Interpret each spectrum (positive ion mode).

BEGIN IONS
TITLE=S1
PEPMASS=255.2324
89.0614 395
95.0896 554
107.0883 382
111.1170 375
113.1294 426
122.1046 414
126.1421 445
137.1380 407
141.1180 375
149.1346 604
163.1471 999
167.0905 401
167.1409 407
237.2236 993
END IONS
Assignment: Tentative composition C16H31O2+. Some main peaks are unassigned, so the spectrum may be mixed. Retention 5.9 min.

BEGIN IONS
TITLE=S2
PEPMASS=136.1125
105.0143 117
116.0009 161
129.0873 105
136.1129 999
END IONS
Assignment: Tentative composition C9H14N+. A better scan would help confirm this. Retention 5.8 min.

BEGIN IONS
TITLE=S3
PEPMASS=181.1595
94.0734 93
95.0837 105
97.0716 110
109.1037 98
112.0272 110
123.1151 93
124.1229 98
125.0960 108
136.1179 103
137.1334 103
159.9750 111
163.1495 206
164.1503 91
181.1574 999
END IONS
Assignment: Tentative composition C12H21O+. Retention 5.4 min.

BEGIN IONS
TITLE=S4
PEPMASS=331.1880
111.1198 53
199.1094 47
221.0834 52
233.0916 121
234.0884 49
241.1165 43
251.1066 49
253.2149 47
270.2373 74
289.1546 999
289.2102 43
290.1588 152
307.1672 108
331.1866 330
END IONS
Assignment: Tentative composition C18H28NaO4+. This ion alone may not settle the call. Some main peaks are unassigned, so the spectrum may be mixed. Retention 5.9 min.

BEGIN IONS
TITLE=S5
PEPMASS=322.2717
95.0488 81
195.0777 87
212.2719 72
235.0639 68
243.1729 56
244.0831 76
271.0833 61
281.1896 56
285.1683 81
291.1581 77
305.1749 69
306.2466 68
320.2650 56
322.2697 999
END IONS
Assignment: Tentative composition C18H37NNaO2+. This ion alone may not settle the call. Retention 6.1 min.

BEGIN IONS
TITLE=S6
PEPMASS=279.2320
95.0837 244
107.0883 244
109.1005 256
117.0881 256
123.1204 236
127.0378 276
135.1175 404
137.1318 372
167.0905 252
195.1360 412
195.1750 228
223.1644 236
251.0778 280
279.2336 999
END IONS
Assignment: A weak lead: FA 18:3, C18H30O2, [M+H]+. Some main peaks are unassigned, so the spectrum may be mixed. Retention 6.0 min.

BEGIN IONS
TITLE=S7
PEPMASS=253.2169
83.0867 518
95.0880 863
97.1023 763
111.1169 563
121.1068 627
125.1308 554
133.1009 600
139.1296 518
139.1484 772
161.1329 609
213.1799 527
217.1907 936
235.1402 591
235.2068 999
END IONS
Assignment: Tentative composition C16H29O2+. Retention 5.9 min.

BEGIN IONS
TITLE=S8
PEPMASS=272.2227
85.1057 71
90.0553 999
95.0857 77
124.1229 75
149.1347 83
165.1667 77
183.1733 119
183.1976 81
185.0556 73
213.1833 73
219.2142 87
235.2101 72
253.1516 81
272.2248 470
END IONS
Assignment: C15H30NO3+; most likely C15H29NO3 as [M+H]+. No structure assigned. Class: Carboxylic acids and derivatives. Retention 5.8 min.
Peaks:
- 272.2248 C15H30NO3+ (precursor)
- 213.1833 C13H25O2+
- 183.1733 C12H23O+
- 95.0857 C7H11+
- 90.0553 C3H8NO2+

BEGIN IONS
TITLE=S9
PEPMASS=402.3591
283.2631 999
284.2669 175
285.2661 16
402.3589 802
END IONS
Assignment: [M]+ of C23H48NO4; probably 2-hexadecanoyloxyethyl-bis(2-hydroxyethyl)-methylazanium, CCCCCCCCCCCCCCCC(=O)OCC[N+](C)(CCO)CCO or a near isomer. Retention 6.1 min.
Chance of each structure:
- 2-hexadecanoyloxyethyl-bis(2-hydroxyethyl)-methylazanium, CCCCCCCCCCCCCCCC(=O)OCC[N+](C)(CCO)CCO as [M]+ (0.70)
- 2-[2-[2-(methylamino)ethoxy]ethoxy]ethyl hexadecanoate, CCCCCCCCCCCCCCCC(=O)OCCOCCOCCNC as [M+H]+ (0.03)
- none of these (0.27)
Peaks:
- 402.3589 C23H48NO4+ (precursor)
- 283.2631 C18H35O2+

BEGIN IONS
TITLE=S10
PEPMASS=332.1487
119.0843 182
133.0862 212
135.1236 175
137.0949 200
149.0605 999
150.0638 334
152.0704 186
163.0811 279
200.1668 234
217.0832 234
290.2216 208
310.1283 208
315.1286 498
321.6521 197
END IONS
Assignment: Tentative composition C18H22NO5+. Some main peaks are unassigned, so the spectrum may be mixed. Retention 5.6 min.

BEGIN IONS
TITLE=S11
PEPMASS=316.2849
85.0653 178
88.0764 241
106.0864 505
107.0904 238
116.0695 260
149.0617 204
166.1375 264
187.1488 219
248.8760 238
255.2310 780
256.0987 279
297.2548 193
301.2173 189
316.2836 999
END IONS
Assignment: Tentative composition C18H38NO3+. Retention 6.0 min.

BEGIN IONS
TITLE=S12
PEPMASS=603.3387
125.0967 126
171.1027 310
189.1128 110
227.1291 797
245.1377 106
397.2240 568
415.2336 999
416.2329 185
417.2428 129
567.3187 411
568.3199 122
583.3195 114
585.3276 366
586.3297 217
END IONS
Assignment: Tentative composition C30H51O12+. Retention 5.3 min.
Peaks:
- 585.3276 C30H49O11+
- 567.3187 C30H47O10+
- 417.2428 C21H37O8+
- 415.2336 C21H35O8+
- 397.2240 C21H33O7+
- 245.1377 C12H21O5+
- 227.1291 C12H19O4+
- 189.1128 C9H17O4+
- 171.1027 C9H15O3+
- 125.0967 C8H13O+

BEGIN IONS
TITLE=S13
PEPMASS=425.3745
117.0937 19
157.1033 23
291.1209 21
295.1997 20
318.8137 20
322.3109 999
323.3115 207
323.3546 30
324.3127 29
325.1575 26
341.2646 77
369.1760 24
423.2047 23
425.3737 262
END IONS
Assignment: [M+H]+ of C25H48N2O3; a weak lead is CCCCCCCCC=CCCCCCCCC(=O)NCCC[N+](C)(C)CC(=O)[O-] or something close to it. Retention 6.0 min.
Chance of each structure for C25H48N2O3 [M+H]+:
- CCCCCCCCC=CCCCCCCCC(=O)NCCC[N+](C)(C)CC(=O)[O-] (0.65)
- none of these (0.35)
Peaks:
- 425.3737 C25H49N2O3+ (precursor)
- 322.3109 C21H40NO+

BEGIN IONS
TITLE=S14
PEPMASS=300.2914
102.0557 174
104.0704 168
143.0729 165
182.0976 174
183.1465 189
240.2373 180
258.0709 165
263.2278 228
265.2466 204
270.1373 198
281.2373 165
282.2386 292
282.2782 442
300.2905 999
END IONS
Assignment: Tentative composition C18H38NO2+. Retention 5.5 min.

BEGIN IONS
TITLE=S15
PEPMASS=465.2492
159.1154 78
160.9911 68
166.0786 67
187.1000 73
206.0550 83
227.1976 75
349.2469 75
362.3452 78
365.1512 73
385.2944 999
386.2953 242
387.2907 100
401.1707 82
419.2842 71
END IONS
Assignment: Tentative composition C20H42NaO8S+. A better scan would help confirm this. Retention 6.1 min.
Chance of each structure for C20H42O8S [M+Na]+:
- CCCCCCCCCCCCOCCOCCOCCOCCOS(=O)(=O)O (0.34)
- none of these (0.66)
Peaks:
- 385.2944 C20H42NaO5+
- 227.1976 C14H27O2+
- 160.9911 C5H5O4S+

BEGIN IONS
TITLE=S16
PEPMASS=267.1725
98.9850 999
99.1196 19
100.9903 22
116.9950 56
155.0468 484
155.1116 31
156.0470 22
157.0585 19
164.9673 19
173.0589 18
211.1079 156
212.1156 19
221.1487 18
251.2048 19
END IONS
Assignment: Likely Tributyl phosphate, CCCCOP(=O)(OCCCC)OCCCC (C12H27O4P, [M+H]+). Class: Organic phosphoric acids and derivatives. Retention 5.8 min.
Chance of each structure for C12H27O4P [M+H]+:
- Tributyl phosphate, CCCCOP(=O)(OCCCC)OCCCC (0.89)
- none of these (0.11)
Peaks:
- 211.1079 C8H20O4P+ (*OP(=O)(OCCCC)OCCCC)
- 155.0468 C4H12O4P+
- 98.9850 H4O4P+

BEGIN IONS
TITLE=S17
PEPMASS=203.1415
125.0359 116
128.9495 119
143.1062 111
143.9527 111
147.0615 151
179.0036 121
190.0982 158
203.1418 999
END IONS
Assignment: Tentative composition C12H20NaO+. This ion alone may not settle the call. Retention 5.4 min.

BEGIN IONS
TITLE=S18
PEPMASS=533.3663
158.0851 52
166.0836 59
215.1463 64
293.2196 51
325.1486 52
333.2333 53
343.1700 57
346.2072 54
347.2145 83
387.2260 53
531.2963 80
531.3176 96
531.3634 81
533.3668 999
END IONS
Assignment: Tentative composition C26H54NaO9+. This ion alone may not settle the call. Retention 5.9 min.

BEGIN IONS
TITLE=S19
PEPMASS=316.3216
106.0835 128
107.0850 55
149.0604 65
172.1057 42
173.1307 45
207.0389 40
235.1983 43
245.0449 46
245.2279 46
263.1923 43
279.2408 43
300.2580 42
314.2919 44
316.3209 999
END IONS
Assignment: Tentative composition C19H42NO2+. A better scan would help confirm this. Retention 5.5 min.

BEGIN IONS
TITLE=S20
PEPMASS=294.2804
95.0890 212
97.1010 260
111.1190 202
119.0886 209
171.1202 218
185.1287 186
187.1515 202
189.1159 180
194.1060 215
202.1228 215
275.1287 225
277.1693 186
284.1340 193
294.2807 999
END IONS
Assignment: Tentative composition C19H36NO+. Some main peaks are unassigned, so the spectrum may be mixed. Retention 5.5 min.

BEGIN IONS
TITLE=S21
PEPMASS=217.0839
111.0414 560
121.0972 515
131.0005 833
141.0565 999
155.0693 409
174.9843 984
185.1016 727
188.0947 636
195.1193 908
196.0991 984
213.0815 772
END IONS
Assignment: Tentative composition C11H14NaO3+. This ion alone may not settle the call. Some main peaks are unassigned, so the spectrum may be mixed. Retention 5.3 min.

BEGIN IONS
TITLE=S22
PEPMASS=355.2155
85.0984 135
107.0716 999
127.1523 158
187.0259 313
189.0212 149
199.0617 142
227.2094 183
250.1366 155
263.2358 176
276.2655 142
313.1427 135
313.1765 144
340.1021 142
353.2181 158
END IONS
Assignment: Tentative composition C16H35O6S+. A better scan would help confirm this. Some main peaks are unassigned, so the spectrum may be mixed. Retention 5.9 min.

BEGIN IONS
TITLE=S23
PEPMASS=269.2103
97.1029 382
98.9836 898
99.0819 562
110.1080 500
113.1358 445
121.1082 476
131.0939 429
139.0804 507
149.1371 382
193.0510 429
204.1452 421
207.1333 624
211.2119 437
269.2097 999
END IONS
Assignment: Tentative composition C16H29O3+. A better scan would help confirm this. Some main peaks are unassigned, so the spectrum may be mixed. Retention 6.0 min.

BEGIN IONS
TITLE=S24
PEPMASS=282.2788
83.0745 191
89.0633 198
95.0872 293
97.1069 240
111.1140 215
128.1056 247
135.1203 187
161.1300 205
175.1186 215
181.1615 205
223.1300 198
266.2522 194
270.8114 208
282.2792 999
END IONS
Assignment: Tentative composition C18H36NO+. Some main peaks are unassigned, so the spectrum may be mixed. Retention 6.1 min.

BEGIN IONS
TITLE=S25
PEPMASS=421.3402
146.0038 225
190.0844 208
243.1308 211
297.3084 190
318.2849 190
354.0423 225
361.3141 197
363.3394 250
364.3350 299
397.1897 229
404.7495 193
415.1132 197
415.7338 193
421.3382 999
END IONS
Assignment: Tentative composition C23H46N2NaO3+. This ion alone may not settle the call. Retention 5.8 min.

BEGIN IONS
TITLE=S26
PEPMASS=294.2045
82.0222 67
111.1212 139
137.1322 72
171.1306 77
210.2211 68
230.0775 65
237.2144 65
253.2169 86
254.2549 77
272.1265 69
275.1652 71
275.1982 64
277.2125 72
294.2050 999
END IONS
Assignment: Tentative composition C15H29NNaO3+. This ion alone may not settle the call. Retention 5.8 min.

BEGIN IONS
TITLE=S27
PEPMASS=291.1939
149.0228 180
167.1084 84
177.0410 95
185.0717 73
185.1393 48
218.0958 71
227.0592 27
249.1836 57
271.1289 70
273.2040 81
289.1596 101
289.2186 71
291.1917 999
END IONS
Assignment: Tentative composition C16H28NaO3+. This ion alone may not settle the call. Retention 6.1 min.

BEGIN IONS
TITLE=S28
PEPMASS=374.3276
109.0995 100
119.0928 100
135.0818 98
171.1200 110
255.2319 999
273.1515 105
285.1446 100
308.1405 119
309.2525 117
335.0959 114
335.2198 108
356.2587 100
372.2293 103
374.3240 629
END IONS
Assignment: Tentative composition C21H44NO4+. A better scan would help confirm this. Retention 5.6 min.
Chance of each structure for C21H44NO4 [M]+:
- bis(2-hydroxyethyl)-methyl-(2-tetradecanoyloxyethyl)azanium, CCCCCCCCCCCCCC(=O)OCC[N+](C)(CCO)CCO (0.39)
- none of these (0.61)
Peaks:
- 374.3240 C21H44NO4+ (precursor)
- 255.2319 C16H31O2+
- 135.0818 C9H11O+
- 109.0995 C8H13+

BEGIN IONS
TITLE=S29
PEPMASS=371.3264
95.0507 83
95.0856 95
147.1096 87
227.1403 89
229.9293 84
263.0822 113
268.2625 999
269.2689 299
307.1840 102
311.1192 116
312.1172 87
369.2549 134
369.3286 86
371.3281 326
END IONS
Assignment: Tentative composition C21H43N2O3+. A better scan would help confirm this. Retention 5.3 min.
Peaks:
- 371.3281 C21H43N2O3+ (precursor)
- 268.2625 C17H34NO+
- 95.0856 C7H11+
- 95.0507 C6H7O+

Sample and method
Source: Homo sapiens
MS platform: maXis
Sample: material: phone surface swab; extract: ethanol-water (1:1); method: maXis Impact, ESI positive; time: 4 months after first collection (Time2)
Project: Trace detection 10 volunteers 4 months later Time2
